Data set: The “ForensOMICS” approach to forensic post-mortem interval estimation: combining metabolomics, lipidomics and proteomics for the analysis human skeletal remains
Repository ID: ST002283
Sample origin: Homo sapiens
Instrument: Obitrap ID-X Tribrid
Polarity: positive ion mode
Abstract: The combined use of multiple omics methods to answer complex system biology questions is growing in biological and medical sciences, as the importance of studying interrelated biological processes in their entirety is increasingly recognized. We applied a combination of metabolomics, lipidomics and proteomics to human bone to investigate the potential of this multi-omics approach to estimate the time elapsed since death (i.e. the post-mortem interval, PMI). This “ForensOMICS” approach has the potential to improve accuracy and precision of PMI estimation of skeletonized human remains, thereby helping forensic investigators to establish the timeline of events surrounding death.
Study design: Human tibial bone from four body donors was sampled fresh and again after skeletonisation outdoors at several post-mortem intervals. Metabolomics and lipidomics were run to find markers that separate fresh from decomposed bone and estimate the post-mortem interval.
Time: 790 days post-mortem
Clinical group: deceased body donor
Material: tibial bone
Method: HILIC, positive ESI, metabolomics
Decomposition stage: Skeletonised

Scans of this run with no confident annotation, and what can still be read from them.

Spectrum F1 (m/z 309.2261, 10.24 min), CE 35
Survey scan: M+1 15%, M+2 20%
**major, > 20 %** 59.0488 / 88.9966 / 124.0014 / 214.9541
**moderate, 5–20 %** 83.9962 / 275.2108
Ion formula probably C15H33O6+.

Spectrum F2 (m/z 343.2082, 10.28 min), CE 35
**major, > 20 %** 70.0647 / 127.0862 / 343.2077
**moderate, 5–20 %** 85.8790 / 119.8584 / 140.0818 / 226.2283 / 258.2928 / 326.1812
C14H27N6O4+; most likely C14H26N6O4 as [M+H]+. No structure assigned. This scan alone may not settle the call. (p = 0.77).
Peak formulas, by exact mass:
- 343.2077: C14H27N6O4+ precursor
- 326.1812: C14H24N5O4+ (loss of NH3)
- 140.0818: C6H10N3O+
- 127.0862: C6H11N2O+
- 70.0647: C4H8N+

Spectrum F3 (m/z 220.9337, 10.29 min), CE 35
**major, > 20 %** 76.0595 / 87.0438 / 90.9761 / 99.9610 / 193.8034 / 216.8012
Likely inorganic or metal-containing ion. (p = 0.65)
